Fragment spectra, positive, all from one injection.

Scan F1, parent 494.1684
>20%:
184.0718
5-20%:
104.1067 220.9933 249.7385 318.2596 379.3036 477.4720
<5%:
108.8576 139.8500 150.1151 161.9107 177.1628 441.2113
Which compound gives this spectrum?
Small ions: 104.1067 C5H14NO+. Ranked ion formulas (unconfirmed): C27H29NO6P+ 0.17. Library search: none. Retention 1571 s.

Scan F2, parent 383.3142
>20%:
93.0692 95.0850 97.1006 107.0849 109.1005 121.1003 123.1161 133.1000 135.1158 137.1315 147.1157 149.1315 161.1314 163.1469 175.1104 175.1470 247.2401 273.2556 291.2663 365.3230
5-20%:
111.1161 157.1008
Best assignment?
Small ions: 163.1469 C12H19+, 161.1314 C12H17+, 149.1315 C11H17+, 147.1157 C11H15+, 137.1315 C10H17+, 135.1158 C10H15+, 133.1000 C10H13+, 123.1161 C9H15+, 121.1003 C9H13+, 111.1161 C8H15+, 109.1005 C8H13+, 107.0849 C8H11+, 97.1006 C7H13+, 95.0850 C7H11+, 93.0692 C7H9+. No confident formula. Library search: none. Retention 1543 s.

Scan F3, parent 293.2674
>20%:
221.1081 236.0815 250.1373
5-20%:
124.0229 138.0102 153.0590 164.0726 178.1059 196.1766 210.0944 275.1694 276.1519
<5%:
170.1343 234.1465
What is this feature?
Ion formula C17H33N4+; adduct and structure open. A better scan would help confirm this. Much of the strong signal is not assigned to this ion. Retention 1564 s.

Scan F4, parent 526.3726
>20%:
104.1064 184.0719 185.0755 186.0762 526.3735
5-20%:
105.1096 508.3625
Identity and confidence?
Tentative composition C26H55NO7P+. What was isolated is the M+2 isotope of that ion. Retention 1559 s.

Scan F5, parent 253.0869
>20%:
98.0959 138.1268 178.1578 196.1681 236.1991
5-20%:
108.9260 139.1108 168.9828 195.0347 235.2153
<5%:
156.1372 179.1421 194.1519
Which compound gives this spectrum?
Small ions: 139.1108 C9H15O+. No confident formula. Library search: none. Retention 1574 s.

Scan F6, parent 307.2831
>20%:
98.0958 [C6H12N+] 138.1268 [C9H16N+] 153.1375 [C9H17N2+] 178.1577 [C12H20N+] 250.2259 [C15H28N3+ (C3H7N lost)]
5-20%:
179.1530 [C11H19N2+] 193.1684 [C12H21N2+] 210.1950 [C12H24N3+ (C6H11N lost)] 235.2150 [C15H27N2+ (C3H8N2 lost)] 290.2570 [C18H32N3+ (NH3 lost)]
<5%:
112.1113 139.1223 [C8H15N2+] 155.1531 195.1842 [C12H23N2+] 218.1888 [C15H24N+ (C3H11N3 lost)] 247.1794
What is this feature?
[M+H]+ of C18H34N4; a weak lead is CCC1CC(=NN=C2CC(C)(C)NC(C)(C)C2)CC(C)(C)N1 or something close to it. Retention 1564 s.
Chance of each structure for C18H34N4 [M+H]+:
  CC1(C)CC(=NN=C2CC(C)(C)NC(C)(C)C2)CC(C)(C)N1: 0.22
  CCC1CC(=NN=C2CC(C)(C)NC(C)(C)C2)CC(C)(C)N1: 0.09
  something else: 0.69

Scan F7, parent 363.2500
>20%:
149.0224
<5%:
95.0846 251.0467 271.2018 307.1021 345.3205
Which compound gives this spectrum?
Ranked ion formulas (unconfirmed): C22H35O4+ 0.19. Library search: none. Retention 1548 s.

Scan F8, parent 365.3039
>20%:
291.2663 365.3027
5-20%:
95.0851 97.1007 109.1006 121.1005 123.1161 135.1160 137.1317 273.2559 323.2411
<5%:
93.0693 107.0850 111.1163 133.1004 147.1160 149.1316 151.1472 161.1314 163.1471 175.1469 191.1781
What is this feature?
Small ions: 163.1471 C12H19+, 161.1314 C12H17+, 151.1472 C11H19+, 149.1316 C11H17+, 147.1160 C11H15+, 137.1317 C10H17+, 135.1160 C10H15+, 133.1004 C10H13+, 123.1161 C9H15+, 121.1005 C9H13+, 111.1163 C8H15+, 109.1006 C8H13+, 107.0850 C8H11+, 97.1007 C7H13+, 95.0851 C7H11+, 93.0693 C7H9+. No confident formula. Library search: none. Retention 1543 s.

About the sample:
Source: Mus musculus
This injection: strain: C57BL/6J; method: LC-MS/MS lipidomics, HSS T3 column, Velos Orbitrap, positive mode; material: lung
Data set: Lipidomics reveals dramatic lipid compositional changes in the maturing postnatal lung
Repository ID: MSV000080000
